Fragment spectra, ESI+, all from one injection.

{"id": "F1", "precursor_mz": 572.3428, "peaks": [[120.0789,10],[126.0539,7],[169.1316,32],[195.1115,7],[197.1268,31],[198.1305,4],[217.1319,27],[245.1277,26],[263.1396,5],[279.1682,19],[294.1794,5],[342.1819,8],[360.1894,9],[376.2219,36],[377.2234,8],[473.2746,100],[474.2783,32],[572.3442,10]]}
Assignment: Tentatively CC(C)CC(NC(=O)C(Cc1ccccc1)NC(=O)C1CCCN1C(=O)C1CCCN1C(=O)C(N)C(C)C)C(=O)O or a related isomer (C30H45N5O6, [M+H]+). Class: Polypeptides. Confidence 0.55. Retention time: 275 s.
Chance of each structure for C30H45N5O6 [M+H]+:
  CC(C)CC(NC(=O)C(Cc1ccccc1)NC(=O)C1CCCN1C(=O)C1CCCN1C(=O)C(N)C(C)C)C(=O)O, p=55%
  CCC(C)C(NC(=O)C(Cc1ccccc1)NC(=O)C1CCCN1C(=O)C1CCCN1C(=O)C(N)C(C)C)C(=O)O (in silico), p=5%
  something else, p=40%
Peak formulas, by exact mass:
  m/z 120.0789 C8H10N+
  m/z 126.0539 C6H8NO2+
  m/z 195.1115 C10H15N2O2+
  m/z 197.1268 C10H17N2O2+
  m/z 217.1319 C13H17N2O+
  m/z 245.1277 C14H17N2O2+
  m/z 279.1682 C15H23N2O3+
  m/z 294.1794 C15H24N3O3+
  m/z 342.1819 C19H24N3O3+
  m/z 360.1894 C19H26N3O4+
  m/z 376.2219 C20H30N3O4+ loss of C10H16N2O2
  m/z 473.2746 C25H37N4O5+ loss of C5H9NO
  m/z 572.3442 precursor

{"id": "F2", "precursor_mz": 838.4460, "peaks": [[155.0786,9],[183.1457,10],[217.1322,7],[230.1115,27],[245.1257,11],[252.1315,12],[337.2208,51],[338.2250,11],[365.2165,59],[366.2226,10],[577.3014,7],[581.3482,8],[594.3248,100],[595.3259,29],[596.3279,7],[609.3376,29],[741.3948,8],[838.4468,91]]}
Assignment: Tentatively CCC(C)C(NC(=O)C1CCCN1C(=O)CNC(=O)C1CCCN1C(=O)C(Cc1ccccc1)NC(=O)C1CCCN1)C(=O)N1CCCC1C(=O)NC(CC(N)=O)C(=O)O or a related isomer (C41H59N9O10, [M+H]+). Confidence 0.52. Retention time: 243 s.
Chance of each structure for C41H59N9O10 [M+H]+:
  CCC(C)C(NC(=O)C1CCCN1C(=O)CNC(=O)C1CCCN1C(=O)C(Cc1ccccc1)NC(=O)C1CCCN1)C(=O)N1CCCC1C(=O)NC(CC(N)=O)C(=O)O, p=52%
  CC(C)CC(NC(=O)C1CCCN1C(=O)CNC(=O)C1CCCN1C(=O)C(Cc1ccccc1)NC(=O)C1CCCN1)C(=O)N1CCCC1C(=O)NC(CC(N)=O)C(=O)O (in silico), p=5%
  something else, p=43%
Peak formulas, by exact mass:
  m/z 217.1322 C13H17N2O+
  m/z 741.3948 C36H53N8O9+ loss of C5H7NO
  m/z 838.4468 precursor

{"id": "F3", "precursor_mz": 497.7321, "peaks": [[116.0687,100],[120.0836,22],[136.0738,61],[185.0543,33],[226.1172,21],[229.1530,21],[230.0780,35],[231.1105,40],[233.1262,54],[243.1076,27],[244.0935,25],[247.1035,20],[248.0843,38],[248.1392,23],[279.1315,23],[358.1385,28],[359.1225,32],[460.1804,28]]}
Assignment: Small ions: 116.0687 C5H10NO2+. Retention time: 275 s.

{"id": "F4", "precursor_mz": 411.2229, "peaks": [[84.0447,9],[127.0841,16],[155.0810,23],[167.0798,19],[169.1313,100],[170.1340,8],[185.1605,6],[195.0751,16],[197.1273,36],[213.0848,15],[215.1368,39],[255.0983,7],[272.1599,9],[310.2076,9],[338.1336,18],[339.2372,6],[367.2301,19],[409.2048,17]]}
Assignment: Precursor loses CO2 to 367.2301. Small ions: 84.0447 C4H6NO+. Retention time: 266 s.

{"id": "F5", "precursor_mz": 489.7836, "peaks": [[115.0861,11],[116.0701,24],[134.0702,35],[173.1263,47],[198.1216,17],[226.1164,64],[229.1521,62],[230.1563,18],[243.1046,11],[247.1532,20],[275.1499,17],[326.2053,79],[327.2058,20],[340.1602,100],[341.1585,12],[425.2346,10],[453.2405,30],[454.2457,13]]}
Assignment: Small ions: 116.0701 C5H10NO2+, 115.0861 C5H11N2O+. Retention time: 271 s.

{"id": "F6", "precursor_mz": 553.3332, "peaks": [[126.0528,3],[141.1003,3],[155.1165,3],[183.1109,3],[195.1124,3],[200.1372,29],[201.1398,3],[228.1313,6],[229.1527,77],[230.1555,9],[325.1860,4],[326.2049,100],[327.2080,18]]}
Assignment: Tentatively CCC(C)C(NC(=O)C(N)CC(N)=O)C(=O)N1CCCC1C(=O)N1CCCC1C(=O)NC(CC(C)C)C(=O)O or a related isomer (C26H44N6O7, [M+H]+). Class: Polypeptides. Confidence 0.52. Retention time: 229 s.
Chance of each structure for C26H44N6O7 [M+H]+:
  CCC(C)C(NC(=O)C(N)CC(N)=O)C(=O)N1CCCC1C(=O)N1CCCC1C(=O)NC(CC(C)C)C(=O)O, p=30%
  CCC(C)C(NC(=O)C1CCCN1C(=O)C1CCCN1C(=O)C(NC(=O)C(N)CC(N)=O)C(C)CC)C(=O)O (in silico), p=10%
  something else, p=60%
Peak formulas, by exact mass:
  m/z 229.1527 C11H21N2O3+
  m/z 326.2049 C16H28N3O4+

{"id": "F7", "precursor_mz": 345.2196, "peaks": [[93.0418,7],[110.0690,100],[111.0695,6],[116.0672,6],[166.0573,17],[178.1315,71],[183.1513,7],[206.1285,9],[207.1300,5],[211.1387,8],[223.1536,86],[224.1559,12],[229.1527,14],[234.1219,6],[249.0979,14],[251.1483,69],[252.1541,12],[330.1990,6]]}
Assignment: Likely magnesium adduct ion: MgC13H34N2O5Na+. Confidence 0.51. Retention time: 264 s.

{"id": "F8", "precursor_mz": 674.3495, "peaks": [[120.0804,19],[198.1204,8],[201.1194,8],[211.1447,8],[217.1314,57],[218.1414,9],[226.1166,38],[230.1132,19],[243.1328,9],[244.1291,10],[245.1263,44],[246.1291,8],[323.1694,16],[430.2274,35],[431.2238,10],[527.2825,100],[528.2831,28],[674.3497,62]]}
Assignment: Likely CC(C)C(NC(=O)C(CO)NC(=O)C(CCC(N)=O)NC(=O)C1CCCN1C(=O)C1CCCN1C(=O)C(N)Cc1ccccc1)C(=O)O or a close isomer (C32H47N7O9, [M+H]+). Class: Polypeptides. Confidence 0.72. Retention time: 234 s.
Chance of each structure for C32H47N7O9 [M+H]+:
  CC(C)C(NC(=O)C(CO)NC(=O)C(CCC(N)=O)NC(=O)C1CCCN1C(=O)C1CCCN1C(=O)C(N)Cc1ccccc1)C(=O)O, p=72%
  something else, p=28%
Peak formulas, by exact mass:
  m/z 120.0804 C8H10N+
  m/z 211.1447 C11H19N2O2+
  m/z 217.1314 C13H17N2O+
  m/z 226.1166 C10H16N3O3+
  m/z 245.1263 C14H17N2O2+
  m/z 430.2274 C18H32N5O7+
  m/z 674.3497 precursor

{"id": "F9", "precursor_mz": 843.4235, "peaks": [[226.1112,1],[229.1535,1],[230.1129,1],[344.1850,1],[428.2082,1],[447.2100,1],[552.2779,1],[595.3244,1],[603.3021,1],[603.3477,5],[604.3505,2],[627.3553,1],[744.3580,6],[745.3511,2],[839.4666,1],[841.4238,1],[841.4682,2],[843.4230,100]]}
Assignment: Likely formula C38H60N8O12 ([M+Na]+, ion C38H60N8NaO12+). Another ion of the same compound would help confirm this. Confidence 0.87. Retention time: 267 s.

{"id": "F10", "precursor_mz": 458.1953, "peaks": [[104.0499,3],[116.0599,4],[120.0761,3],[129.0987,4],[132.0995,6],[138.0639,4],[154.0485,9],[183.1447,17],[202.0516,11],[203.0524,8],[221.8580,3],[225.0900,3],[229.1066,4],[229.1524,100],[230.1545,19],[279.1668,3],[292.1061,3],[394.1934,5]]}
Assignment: Best ion formula, uncertain: C20H32N3O7S+. Confidence 0.60. Retention time: 276 s.
Peak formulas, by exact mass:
  m/z 154.0485 C7H8NO3+
  m/z 202.0516 C8H12NO3S+
  m/z 229.1524 C11H21N2O3+
  m/z 394.1934 C19H28N3O6+ loss of CH4OS

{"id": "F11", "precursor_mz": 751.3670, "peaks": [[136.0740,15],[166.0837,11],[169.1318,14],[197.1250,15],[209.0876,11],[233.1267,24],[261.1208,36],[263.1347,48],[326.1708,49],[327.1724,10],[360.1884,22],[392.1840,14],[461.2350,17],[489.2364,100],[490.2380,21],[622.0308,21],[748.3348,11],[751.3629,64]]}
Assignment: Likely CC(C)C(NC(=O)C1CCCN1C(=O)C(N)Cc1ccc(O)cc1)C(=O)NC(CCC(=O)O)C(=O)N1CCCC1C(=O)NC(Cc1ccccc1)C(=O)O or a close isomer (C38H50N6O10, [M+H]+). Class: Carboxylic acids and derivatives. Confidence 0.75. Retention time: 257 s.
Chance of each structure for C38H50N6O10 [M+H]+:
  CC(C)C(NC(=O)C1CCCN1C(=O)C(N)Cc1ccc(O)cc1)C(=O)NC(CCC(=O)O)C(=O)N1CCCC1C(=O)NC(Cc1ccccc1)C(=O)O, p=75%
  something else, p=25%
Peak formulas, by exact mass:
  m/z 136.0740 C8H10NO+
  m/z 169.1318 C9H17N2O+
  m/z 197.1250 C5H17N4O4+
  m/z 209.0876 C5H13N4O5+
  m/z 233.1267 C13H17N2O2+
  m/z 263.1347 C9H19N4O5+
  m/z 489.2364 C29H33N2O5+
  m/z 751.3629 precursor

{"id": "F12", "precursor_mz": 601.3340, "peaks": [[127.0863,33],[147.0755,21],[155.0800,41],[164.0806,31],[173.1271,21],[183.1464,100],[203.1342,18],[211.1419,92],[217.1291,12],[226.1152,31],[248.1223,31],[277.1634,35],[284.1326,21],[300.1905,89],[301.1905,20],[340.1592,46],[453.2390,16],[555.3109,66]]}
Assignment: Likely formula C30H44N6O7 ([M+H]+, ion C30H45N6O7+). Confidence 0.79. Retention time: 253 s.
Peak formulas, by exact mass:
  m/z 127.0863 C6H11N2O+
  m/z 147.0755 C5H11N2O3+
  m/z 155.0800 C7H11N2O2+
  m/z 164.0806 C8H10N3O+
  m/z 173.1271 C8H17N2O2+
  m/z 217.1291 C8H17N4O3+
  m/z 248.1223 C9H18N3O5+
  m/z 284.1326 C11H18N5O4+
  m/z 300.1905 C14H26N3O4+
  m/z 301.1905 C18H25N2O2+
  m/z 340.1592 C14H22N5O5+

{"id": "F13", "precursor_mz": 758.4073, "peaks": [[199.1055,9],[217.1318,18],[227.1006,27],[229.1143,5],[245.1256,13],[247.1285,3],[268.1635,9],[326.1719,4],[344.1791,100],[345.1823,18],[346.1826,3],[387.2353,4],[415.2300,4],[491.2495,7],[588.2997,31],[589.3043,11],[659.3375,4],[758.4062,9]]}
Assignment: Likely formula C37H55N7O10 ([M+H]+, ion C37H56N7O10+). Confidence 0.88. Retention time: 259 s.
Chance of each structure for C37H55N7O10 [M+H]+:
  CC(NC(=O)C(N)C(C)C)C(=O)N1CCCC1C(=O)NC(Cc1ccccc1)C(=O)N1CCCC1C(=O)NC(CCC(=O)O)C(=O)NC(C(=O)O)C(C)C (in silico), p=22%
  something else, p=78%
Peak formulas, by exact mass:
  m/z 217.1318 C13H17N2O+
  m/z 227.1006 C10H15N2O4+
  m/z 229.1143 C5H17N4O6+
  m/z 268.1635 C13H22N3O3+
  m/z 758.4062 precursor

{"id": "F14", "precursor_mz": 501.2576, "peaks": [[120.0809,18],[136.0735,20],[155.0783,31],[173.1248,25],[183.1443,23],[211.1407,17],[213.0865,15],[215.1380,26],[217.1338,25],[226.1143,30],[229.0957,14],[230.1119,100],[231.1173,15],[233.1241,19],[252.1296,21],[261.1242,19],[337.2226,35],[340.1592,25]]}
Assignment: Small ions: 120.0809 C8H10N+. Retention time: 271 s.

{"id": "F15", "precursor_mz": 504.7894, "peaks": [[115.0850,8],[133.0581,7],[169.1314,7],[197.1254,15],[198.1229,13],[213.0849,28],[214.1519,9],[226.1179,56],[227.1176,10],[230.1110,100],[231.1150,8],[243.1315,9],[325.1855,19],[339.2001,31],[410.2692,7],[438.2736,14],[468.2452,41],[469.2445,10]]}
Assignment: Small ions: 115.0850 C5H11N2O+. Retention time: 254 s.

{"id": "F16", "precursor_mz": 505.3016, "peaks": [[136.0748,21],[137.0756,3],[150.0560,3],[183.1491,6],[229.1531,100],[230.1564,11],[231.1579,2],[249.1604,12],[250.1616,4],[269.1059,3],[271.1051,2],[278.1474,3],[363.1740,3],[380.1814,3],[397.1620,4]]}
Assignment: Tentatively CCC(C)C(NC(=O)C1CCCN1C(=O)C(NC(=O)C(N)Cc1ccc(O)cc1)C(C)CC)C(=O)O or a related isomer (C26H40N4O6, [M+H]+). Confidence 0.53. Retention time: 239 s.
Chance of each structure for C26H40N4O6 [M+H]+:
  CCC(C)C(NC(=O)C1CCCN1C(=O)C(NC(=O)C(N)Cc1ccc(O)cc1)C(C)CC)C(=O)O, p=38%
  CCC(C)C(NC(=O)C1CCCN1C(=O)C(CC(C)C)NC(=O)C(N)Cc1ccc(O)cc1)C(=O)O (in silico), p=3%
  CCC(C)C(NC(=O)C(N)Cc1ccc(O)cc1)C(=O)N1CCCC1C(=O)NC(CC(C)C)C(=O)O (in silico), p=3%
  something else, p=56%
Peak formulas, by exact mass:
  m/z 136.0748 C8H10NO+
  m/z 183.1491 C10H19N2O+
  m/z 229.1531 C11H21N2O3+

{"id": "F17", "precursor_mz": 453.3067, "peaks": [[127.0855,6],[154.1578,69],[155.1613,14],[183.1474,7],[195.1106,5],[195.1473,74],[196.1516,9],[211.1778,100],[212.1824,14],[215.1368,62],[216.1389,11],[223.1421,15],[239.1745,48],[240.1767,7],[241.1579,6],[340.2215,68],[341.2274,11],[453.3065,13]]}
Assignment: Likely formula C23H40N4O5 ([M+H]+, ion C23H41N4O5+). Confidence 0.75. Retention time: 255 s.
Peak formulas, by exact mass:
  m/z 127.0855 C6H11N2O+
  m/z 154.1578 C10H20N+
  m/z 183.1474 C10H19N2O+
  m/z 195.1106 C10H15N2O2+
  m/z 195.1473 C11H19N2O+
  m/z 211.1778 C12H23N2O+
  m/z 215.1368 C10H19N2O3+
  m/z 223.1421 C12H19N2O2+
  m/z 239.1745 C13H23N2O2+
  m/z 241.1579 C17H21O+
  m/z 340.2215 C17H30N3O4+ loss of C6H11NO
  m/z 453.3065 precursor

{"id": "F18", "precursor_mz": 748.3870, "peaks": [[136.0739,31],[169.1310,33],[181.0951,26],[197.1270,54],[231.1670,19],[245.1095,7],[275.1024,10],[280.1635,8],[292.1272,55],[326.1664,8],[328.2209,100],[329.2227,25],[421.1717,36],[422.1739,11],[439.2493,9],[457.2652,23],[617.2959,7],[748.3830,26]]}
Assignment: Tentatively CC(C)CC(NC(=O)C(NC(=O)C1CCCN1C(=O)C(CCC(=O)O)NC(=O)C(CCC(N)=O)NC(=O)C(N)Cc1ccc(O)cc1)C(C)C)C(=O)O or a related isomer (C35H53N7O11, [M+H]+). Confidence 0.52. Retention time: 229 s.
Chance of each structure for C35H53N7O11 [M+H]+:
  CC(C)CC(NC(=O)C(NC(=O)C1CCCN1C(=O)C(CCC(=O)O)NC(=O)C(CCC(N)=O)NC(=O)C(N)Cc1ccc(O)cc1)C(C)C)C(=O)O, p=52%
  something else, p=48%
Peak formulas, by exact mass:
  m/z 197.1270 C10H17N2O2+
  m/z 245.1095 C5H17N4O7+
  m/z 280.1635 C14H22N3O3+
  m/z 748.3830 precursor

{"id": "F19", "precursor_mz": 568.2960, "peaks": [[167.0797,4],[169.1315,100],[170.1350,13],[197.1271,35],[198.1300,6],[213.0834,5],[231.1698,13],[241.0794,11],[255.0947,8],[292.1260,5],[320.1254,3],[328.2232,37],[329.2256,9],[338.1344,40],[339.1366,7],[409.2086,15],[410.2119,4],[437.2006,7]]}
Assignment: Likely formula C26H41N5O9 ([M+H]+, ion C26H42N5O9+). Class: Polypeptides. Confidence 0.80. Retention time: 235 s.
Peak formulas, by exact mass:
  m/z 167.0797 C8H11N2O2+
  m/z 197.1271 C10H17N2O2+
  m/z 231.1698 C11H23N2O3+
  m/z 338.1344 C15H20N3O6+
  m/z 437.2006 C20H29N4O7+ loss of C6H13NO2

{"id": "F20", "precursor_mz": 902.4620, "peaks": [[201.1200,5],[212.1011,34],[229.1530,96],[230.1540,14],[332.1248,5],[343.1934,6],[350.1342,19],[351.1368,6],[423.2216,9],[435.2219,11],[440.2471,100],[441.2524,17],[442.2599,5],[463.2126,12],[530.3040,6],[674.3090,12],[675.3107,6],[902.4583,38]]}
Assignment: Tentatively CCC(C)C(NC(=O)C1CCCN1C(=O)C(CC(N)=O)NC(=O)C1CCCN1C(=O)C(NC(=O)C(CC(=O)O)NC(=O)C(CO)NC(=O)C(N)Cc1ccccc1)C(C)CC)C(=O)O or a related isomer (C42H63N9O13, [M+H]+). Confidence 0.51. Retention time: 261 s.
Chance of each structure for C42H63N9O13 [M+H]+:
  CCC(C)C(NC(=O)C1CCCN1C(=O)C(CC(N)=O)NC(=O)C1CCCN1C(=O)C(NC(=O)C(CC(=O)O)NC(=O)C(CO)NC(=O)C(N)Cc1ccccc1)C(C)CC)C(=O)O, p=28%
  something else, p=72%
Peak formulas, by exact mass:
  m/z 229.1530 C11H21N2O3+

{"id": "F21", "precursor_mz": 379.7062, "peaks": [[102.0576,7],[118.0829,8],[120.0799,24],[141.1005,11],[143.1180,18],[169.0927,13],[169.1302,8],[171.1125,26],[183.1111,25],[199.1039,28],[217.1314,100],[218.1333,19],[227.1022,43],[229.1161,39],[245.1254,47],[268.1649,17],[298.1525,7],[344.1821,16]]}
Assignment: Small ions: 143.1180 C7H15N2O+, 120.0799 C8H10N+. Retention time: 259 s.

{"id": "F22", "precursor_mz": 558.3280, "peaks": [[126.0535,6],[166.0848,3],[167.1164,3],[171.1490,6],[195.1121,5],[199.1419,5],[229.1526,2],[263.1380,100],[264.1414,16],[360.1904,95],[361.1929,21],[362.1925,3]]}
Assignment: Likely CC(C)C(N)C(=O)NC(C(=O)N1CCCC1C(=O)N1CCCC1C(=O)NC(Cc1ccccc1)C(=O)O)C(C)C or a close isomer (C29H43N5O6, [M+H]+). Class: Polypeptides. Confidence 0.78. Retention time: 248 s.
Chance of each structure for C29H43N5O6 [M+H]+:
  CC(C)C(N)C(=O)NC(C(=O)N1CCCC1C(=O)N1CCCC1C(=O)NC(Cc1ccccc1)C(=O)O)C(C)C, p=78%
  something else, p=22%
Peak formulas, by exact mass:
  m/z 126.0535 C6H8NO2+
  m/z 171.1490 C9H19N2O+
  m/z 195.1121 C10H15N2O2+
  m/z 263.1380 C14H19N2O3+
  m/z 360.1904 C19H26N3O4+ loss of C10H18N2O2

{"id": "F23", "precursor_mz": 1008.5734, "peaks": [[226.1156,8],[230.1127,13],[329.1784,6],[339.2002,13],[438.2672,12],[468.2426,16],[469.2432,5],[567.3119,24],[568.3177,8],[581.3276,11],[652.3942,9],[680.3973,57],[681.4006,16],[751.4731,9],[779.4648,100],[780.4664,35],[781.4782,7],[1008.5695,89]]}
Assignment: Tentatively CCC(C)C(NC(=O)C(CCC(=O)O)NC(=O)C(CC(C)C)NC(=O)C(CCC(N)=O)NC(=O)C1CCCN1C(=O)C(N)C(C)C)C(=O)NC(C(=O)N1CCCC1C(=O)NC(CC(N)=O)C(=O)O)C(C)C or a related isomer (C46H77N11O14, [M+H]+). Confidence 0.63. Retention time: 255 s.
Chance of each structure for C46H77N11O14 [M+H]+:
  CCC(C)C(NC(=O)C(CCC(=O)O)NC(=O)C(CC(C)C)NC(=O)C(CCC(N)=O)NC(=O)C1CCCN1C(=O)C(N)C(C)C)C(=O)NC(C(=O)N1CCCC1C(=O)NC(CC(N)=O)C(=O)O)C(C)C, p=63%
  something else, p=37%

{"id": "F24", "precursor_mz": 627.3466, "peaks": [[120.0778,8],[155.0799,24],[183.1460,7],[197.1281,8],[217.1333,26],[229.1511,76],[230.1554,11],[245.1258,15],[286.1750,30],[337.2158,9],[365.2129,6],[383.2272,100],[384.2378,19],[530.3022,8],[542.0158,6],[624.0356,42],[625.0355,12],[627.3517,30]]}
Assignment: Tentatively Isoleucine, L-prolyl-phenylalanyl-prolylglycyl-prolyl-, CCC(C)C(NC(=O)C1CCCN1C(=O)CNC(=O)C1CCCN1C(=O)C(Cc1ccccc1)NC(=O)C1CCCN1)C(=O)O or a related isomer (C32H46N6O7, [M+H]+). Class: Polypeptides. Confidence 0.51. Retention time: 270 s.
Chance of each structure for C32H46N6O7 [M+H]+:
  Isoleucine, L-prolyl-phenylalanyl-prolylglycyl-prolyl-, CCC(C)C(NC(=O)C1CCCN1C(=O)CNC(=O)C1CCCN1C(=O)C(Cc1ccccc1)NC(=O)C1CCCN1)C(=O)O, p=43%
  CC(C)CC(NC(=O)C1CCCN1C(=O)CNC(=O)C1CCCN1C(=O)C(Cc1ccccc1)NC(=O)C1CCCN1)C(=O)O (in silico), p=3%
  something else, p=54%
Peak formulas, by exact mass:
  m/z 155.0799 C7H11N2O2+
  m/z 197.1281 C10H17N2O2+
  m/z 217.1333 C13H17N2O+
  m/z 286.1750 C13H24N3O4+
  m/z 365.2129 C13H29N6O6+
  m/z 383.2272 C18H31N4O5+
  m/z 627.3517 precursor

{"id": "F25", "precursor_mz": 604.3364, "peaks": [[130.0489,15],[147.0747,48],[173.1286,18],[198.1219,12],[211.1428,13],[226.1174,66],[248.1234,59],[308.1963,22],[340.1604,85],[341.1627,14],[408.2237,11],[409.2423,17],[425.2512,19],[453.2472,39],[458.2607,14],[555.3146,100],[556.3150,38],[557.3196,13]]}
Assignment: Small ions: 147.0747 C5H11N2O3+. Retention time: 250 s.

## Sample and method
Sample origin: Staphylococcus aureus
Mass spectrometer: impact
Strain: D592
Method: positive polarity, MS2
Medium: RPMI + 10% LB
Time: 4.00 h
Title: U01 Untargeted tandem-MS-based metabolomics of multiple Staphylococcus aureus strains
